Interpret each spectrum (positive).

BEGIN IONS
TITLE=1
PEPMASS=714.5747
57.0700 28 C4H9+
59.0491 10 C3H7O+
71.0856 23 C5H11+
73.0646 6 C4H9O+
85.1013 38 C6H13+
87.0441 12 C4H7O2+
87.0805 7 C5H11O+
89.0599 56
97.1012 17 C7H13+
99.1169 12 C7H15+
111.1167 14 C8H15+
113.1323 10 C8H17+
114.8972 6
117.0911 46 C6H13O2+
125.9883 6
127.1482 7 C9H19+
131.1066 11 C7H15O2+
133.0858 18
135.1629 6
169.1951 11 C12H25+
175.1330 23 C9H19O3+
177.1120 12
178.2311 9
213.2212 19 C14H29O+
221.1385 20
257.2477 46 C16H33O2+
279.1806 9 C13H27O6+
301.2738 100 C18H37O3+
392.0001 6
407.3374 15 C22H47O6+
423.1397 6
472.3820 6
499.2159 6
548.2069 6
556.4855 6
577.1388 6
END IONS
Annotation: Ion C37H80NO11+, likely [M+NH4]+ of C37H76O11; structure open. Class: Organooxygen compounds. (p = 0.89). Energy setting: 20.

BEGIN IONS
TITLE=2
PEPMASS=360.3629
58.0652 19 C3H8N+
65.0386 14 C5H5+
67.0675 4
91.0544 100 C7H7+
146.8684 4
178.2266 6
195.0641 5
222.2103 4
261.2743 4
288.1350 4
END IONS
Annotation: Cetalkonium, CCCCCCCCCCCCCCCC[N+](C)(C)Cc1ccccc1 or a close isomer (C25H46N, [M]+). Class: Benzene and substituted derivatives. A better scan would help confirm this. (p = 0.90). Energy setting: 80.
Candidates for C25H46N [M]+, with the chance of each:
0.90 Cetalkonium, CCCCCCCCCCCCCCCC[N+](C)(C)Cc1ccccc1
0.10 none of these

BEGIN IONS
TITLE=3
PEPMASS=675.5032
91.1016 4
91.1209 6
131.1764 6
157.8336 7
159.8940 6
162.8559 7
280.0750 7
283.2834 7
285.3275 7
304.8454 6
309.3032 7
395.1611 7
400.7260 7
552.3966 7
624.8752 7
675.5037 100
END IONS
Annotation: The ion is C35H72NaO10+. Another ion of the same compound would help confirm this. Energy setting: 20.

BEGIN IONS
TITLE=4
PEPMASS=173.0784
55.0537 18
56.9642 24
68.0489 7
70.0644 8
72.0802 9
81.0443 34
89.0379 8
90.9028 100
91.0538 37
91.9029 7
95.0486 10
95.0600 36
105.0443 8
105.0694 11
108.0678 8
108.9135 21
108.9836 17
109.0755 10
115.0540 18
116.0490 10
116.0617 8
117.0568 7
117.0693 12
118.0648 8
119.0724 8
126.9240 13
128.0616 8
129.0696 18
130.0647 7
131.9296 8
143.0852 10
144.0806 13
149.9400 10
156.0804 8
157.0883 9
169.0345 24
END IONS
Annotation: No annotation. Energy setting: 50.

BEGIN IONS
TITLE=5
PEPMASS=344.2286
58.9327 5
69.0555 6
87.0438 7 C4H7O2+
89.0599 100 C4H9O2+
130.0863 6
150.8627 6
160.8340 6
168.1369 6
173.0135 10
179.9360 6
197.9121 8
220.9291 6
243.8969 5
267.7704 6
320.7239 6
341.9777 6
END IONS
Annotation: Tentatively heptaethylene glycol, OCCOCCOCCOCCOCCOCCOCCO (C14H30O8, [M+NH4]+). Class: Organooxygen compounds. A better scan would help confirm this. (p = 0.60). Energy setting: 60.
Candidates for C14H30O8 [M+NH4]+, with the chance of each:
0.60 heptaethylene glycol, OCCOCCOCCOCCOCCOCCOCCO
0.40 none of these

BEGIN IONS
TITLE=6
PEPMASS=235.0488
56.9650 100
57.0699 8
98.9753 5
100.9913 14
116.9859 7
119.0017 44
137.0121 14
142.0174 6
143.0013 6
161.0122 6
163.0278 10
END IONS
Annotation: Probably not a sample metabolite as such: calcium adduct ion, CaC7H15O6+. (p = 0.62). Energy setting: 50.

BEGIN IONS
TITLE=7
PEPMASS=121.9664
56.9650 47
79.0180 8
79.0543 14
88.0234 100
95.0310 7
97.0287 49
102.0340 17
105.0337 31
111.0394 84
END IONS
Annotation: Unassigned. Energy setting: 20.

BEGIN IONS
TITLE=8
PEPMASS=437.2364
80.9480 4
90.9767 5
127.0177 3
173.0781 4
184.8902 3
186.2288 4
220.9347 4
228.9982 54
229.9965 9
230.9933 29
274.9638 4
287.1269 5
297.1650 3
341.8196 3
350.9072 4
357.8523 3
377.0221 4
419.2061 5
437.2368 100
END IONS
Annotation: The ion is C18H38NaO10+. Another ion of the same compound would help confirm this. Energy setting: 25.

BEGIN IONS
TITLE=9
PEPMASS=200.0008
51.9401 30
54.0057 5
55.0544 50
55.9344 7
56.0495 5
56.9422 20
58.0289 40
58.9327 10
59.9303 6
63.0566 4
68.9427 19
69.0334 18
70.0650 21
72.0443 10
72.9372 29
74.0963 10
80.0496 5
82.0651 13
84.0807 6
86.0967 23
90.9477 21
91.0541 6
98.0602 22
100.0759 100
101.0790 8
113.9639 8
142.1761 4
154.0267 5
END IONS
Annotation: Probably not a sample metabolite as such: iron adduct ion, FeC6H10NO3+. (p = 0.91). Energy setting: 80.

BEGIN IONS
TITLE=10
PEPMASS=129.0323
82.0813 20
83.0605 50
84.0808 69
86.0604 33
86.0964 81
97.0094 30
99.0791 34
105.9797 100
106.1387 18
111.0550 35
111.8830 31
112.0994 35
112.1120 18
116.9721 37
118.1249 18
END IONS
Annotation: Unassigned. Energy setting: 15.

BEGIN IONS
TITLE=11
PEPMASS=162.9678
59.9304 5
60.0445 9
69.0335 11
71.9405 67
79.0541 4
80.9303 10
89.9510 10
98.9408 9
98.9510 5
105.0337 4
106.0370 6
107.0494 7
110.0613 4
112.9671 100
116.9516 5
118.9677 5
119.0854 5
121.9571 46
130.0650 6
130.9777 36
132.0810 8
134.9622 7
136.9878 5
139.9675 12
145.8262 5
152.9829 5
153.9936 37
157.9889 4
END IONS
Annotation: Reads as inorganic or metal-containing ion. (p = 0.80). Energy setting: 25.

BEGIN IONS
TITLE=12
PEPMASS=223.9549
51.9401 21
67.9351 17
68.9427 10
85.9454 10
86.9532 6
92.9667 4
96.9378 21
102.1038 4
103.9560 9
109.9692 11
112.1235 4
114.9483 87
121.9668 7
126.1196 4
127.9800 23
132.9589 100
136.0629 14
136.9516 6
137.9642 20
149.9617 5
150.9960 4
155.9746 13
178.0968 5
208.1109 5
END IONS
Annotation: Reads as inorganic or metal-containing ion. (p = 0.65). Energy setting: 60.

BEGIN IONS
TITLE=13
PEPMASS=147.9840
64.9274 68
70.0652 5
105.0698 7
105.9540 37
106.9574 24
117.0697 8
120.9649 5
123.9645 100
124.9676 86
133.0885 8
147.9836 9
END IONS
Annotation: Reads as inorganic or metal-containing ion. (p = 0.80). Energy setting: 25.

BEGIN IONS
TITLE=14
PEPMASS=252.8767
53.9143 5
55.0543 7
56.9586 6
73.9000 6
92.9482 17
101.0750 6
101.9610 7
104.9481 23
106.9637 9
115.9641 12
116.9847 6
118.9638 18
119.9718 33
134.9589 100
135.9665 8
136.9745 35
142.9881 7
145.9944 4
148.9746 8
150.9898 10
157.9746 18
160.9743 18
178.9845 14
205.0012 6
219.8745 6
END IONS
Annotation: Reads as inorganic or metal-containing ion. (p = 0.80). Energy setting: 50.

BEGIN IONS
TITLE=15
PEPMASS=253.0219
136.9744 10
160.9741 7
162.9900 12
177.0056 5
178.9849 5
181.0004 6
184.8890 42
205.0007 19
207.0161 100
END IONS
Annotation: Reads as inorganic or metal-containing ion. A better scan would help confirm this. (p = 0.78). Energy setting: 25.

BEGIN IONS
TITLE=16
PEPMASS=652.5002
89.0597 12
133.0860 11
173.0779 4
178.2271 10
228.9984 7
305.8719 4
309.2789 100 C20H37O2+
316.8221 4
548.2859 4
END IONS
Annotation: [M+NH4]+ of C34H66O10; a weak lead is CCCCCCCCC=CCCCCCCCC(=O)OCCOCCOCCOCCOCCOCCOCCOCCO or something close to it. Class: Fatty Acyls. A better scan would help confirm this. (p = 0.54). Energy setting: 30.
Candidates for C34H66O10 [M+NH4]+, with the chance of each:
0.54 CCCCCCCCC=CCCCCCCCC(=O)OCCOCCOCCOCCOCCOCCOCCOCCO
0.46 none of these

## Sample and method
Species named by the depositors: Homo sapiens
Dataset: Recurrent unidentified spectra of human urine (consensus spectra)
